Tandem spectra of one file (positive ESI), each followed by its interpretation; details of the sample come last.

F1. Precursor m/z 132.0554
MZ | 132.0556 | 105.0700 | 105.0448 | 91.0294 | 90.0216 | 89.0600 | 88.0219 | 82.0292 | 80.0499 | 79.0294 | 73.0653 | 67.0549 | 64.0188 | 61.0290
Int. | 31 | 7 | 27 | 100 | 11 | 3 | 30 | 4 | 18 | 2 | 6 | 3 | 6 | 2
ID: By mass alone: 105.0448 C6H5N2+, 91.0294 C5H3N2+, 80.0499 C5H6N+, 64.0188 C4H2N+. No confident formula. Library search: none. Eluted at 63 s.

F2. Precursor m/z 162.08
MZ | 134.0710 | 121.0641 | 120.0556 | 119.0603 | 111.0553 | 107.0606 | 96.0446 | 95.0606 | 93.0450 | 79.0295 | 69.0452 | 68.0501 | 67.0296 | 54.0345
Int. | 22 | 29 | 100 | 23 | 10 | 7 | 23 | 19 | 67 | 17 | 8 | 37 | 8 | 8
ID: By mass alone: 119.0603 C7H7N2+, 107.0606 C6H7N2+, 96.0446 C5H6NO+, 95.0606 C5H7N2+, 93.0450 C5H5N2+, 69.0452 C3H5N2+, 68.0501 C4H6N+, 54.0345 C3H4N+. No confident formula. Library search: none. Eluted at 76 s.

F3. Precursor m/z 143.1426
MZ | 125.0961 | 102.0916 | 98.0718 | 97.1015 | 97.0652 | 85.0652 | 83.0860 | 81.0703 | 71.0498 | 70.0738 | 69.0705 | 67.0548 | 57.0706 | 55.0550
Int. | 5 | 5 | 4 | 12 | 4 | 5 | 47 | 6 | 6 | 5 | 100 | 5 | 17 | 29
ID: By mass alone: 97.1015 C7H13+, 83.0860 C6H11+, 71.0498 C4H7O+, 69.0705 C5H9+, 57.0706 C4H9+, 55.0550 C4H7+. No confident formula. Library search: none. Eluted at 68 s.

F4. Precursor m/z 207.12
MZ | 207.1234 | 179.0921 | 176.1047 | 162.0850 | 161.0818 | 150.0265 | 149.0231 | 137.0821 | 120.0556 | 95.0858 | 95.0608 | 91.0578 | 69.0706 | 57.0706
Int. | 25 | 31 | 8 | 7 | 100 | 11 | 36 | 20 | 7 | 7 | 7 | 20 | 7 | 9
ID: By mass alone: 95.0858 C7H11+, 69.0706 C5H9+, 57.0706 C4H9+. No confident formula. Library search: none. Eluted at 72 s.

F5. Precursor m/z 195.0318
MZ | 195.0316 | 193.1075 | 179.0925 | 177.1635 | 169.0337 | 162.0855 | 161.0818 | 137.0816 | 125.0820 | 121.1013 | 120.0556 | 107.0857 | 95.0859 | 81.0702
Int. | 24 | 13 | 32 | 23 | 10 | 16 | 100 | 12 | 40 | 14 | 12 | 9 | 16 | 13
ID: By mass alone: 120.0556 C6H6N3+. No confident formula. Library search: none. Eluted at 66 s.

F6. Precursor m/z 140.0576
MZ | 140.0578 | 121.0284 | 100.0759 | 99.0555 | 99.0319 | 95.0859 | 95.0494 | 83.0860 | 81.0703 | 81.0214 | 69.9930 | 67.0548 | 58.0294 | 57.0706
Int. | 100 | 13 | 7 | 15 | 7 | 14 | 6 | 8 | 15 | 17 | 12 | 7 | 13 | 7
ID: By mass alone: 99.0555 C4H7N2O+, 95.0494 C6H7O+, 67.0548 C5H7+. No confident formula. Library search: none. Eluted at 65 s.

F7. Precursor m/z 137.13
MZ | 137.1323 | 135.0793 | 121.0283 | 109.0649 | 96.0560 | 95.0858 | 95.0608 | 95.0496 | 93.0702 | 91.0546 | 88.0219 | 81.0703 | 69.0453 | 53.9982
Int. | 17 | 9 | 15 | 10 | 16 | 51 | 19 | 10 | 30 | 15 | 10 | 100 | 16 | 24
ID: No confident formula. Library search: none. Eluted at 71 s.

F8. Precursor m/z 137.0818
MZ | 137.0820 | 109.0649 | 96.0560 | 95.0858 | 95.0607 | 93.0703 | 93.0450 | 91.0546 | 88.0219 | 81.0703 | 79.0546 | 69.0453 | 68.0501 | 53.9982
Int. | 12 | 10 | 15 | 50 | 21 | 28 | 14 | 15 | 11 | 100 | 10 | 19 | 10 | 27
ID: By mass alone: 109.0649 C7H9O+, 96.0560 C4H6N3+, 95.0858 C7H11+, 95.0607 C5H7N2+, 93.0450 C5H5N2+, 69.0453 C3H5N2+, 68.0501 C4H6N+. No confident formula. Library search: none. Eluted at 66 s.

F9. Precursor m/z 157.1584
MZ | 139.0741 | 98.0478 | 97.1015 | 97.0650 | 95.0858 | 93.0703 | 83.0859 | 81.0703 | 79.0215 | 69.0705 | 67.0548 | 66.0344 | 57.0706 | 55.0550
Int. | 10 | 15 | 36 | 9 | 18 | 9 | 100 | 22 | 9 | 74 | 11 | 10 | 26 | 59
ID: By mass alone: 97.1015 C7H13+, 83.0859 C6H11+, 69.0705 C5H9+, 57.0706 C4H9+, 55.0550 C4H7+. No confident formula. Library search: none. Eluted at 71 s.

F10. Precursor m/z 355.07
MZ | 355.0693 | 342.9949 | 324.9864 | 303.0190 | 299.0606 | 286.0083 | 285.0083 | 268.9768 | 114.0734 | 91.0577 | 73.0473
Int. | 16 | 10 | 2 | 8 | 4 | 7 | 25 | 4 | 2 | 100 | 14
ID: Reads as siloxane background ion. Eluted at 67 s.

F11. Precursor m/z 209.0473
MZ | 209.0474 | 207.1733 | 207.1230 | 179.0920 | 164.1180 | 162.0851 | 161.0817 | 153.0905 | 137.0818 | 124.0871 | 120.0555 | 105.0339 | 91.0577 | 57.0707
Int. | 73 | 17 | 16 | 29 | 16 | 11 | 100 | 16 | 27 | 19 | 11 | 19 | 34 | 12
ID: By mass alone: 120.0555 C6H6N3+. No confident formula. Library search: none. Eluted at 64 s.

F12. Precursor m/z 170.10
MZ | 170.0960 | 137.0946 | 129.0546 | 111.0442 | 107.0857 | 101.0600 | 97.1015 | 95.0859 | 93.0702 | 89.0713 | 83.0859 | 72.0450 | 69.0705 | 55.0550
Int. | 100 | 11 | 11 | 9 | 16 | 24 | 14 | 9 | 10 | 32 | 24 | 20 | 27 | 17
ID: By mass alone: 107.0857 C8H11+, 97.1015 C7H13+, 95.0859 C7H11+, 93.0702 C7H9+, 89.0713 C3H9N2O+, 83.0859 C6H11+, 69.0705 C5H9+, 55.0550 C4H7+. No confident formula. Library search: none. Eluted at 69 s.

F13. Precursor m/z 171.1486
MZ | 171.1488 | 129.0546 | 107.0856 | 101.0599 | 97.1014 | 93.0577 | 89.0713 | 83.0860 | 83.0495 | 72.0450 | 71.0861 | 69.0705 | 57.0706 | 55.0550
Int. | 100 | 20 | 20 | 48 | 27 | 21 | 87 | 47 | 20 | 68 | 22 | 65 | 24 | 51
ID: By mass alone: 97.1014 C7H13+, 89.0713 C3H9N2O+, 83.0860 C6H11+, 83.0495 C5H7O+, 72.0450 C3H6NO+, 71.0861 C5H11+, 69.0705 C5H9+, 57.0706 C4H9+, 55.0550 C4H7+. No confident formula. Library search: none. Eluted at 66 s.

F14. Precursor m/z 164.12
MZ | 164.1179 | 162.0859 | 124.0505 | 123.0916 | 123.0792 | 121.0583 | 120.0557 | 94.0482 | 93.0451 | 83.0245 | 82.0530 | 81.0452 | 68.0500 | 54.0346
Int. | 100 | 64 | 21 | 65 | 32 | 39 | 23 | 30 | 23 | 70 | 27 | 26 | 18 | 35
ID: By mass alone: 123.0916 C7H11N2+, 120.0557 C6H6N3+, 93.0451 C5H5N2+, 81.0452 C4H5N2+, 68.0500 C4H6N+, 54.0346 C3H4N+. No confident formula. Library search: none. Eluted at 69 s.

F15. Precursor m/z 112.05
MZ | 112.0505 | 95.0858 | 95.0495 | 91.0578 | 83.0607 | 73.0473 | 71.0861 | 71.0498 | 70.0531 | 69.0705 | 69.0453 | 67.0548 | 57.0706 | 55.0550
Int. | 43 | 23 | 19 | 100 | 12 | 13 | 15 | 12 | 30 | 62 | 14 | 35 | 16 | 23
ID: By mass alone: 69.0453 C3H5N2+, 57.0706 C4H9+. No confident formula. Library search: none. Eluted at 70 s.

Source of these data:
Organism or sample type: Streptomyces griseoflavus
Acquired on: Q Exactive
Study design: LC-MS analysis of a liquid chromatography purified hormaomycin sample from Streptomyces griseoflavus W384. The single run serves as a reference for the natural product hormaomycin.
Preparation in this study: LC-purified hormaomycin analysed on a Q Exactive mass spectrometer.
Strain: W384
Run type: standard
Method: Q Exactive
Material: hormaomycin (LC purified)
Study: hormaomycin (Streptomyces griseoflavus W384)
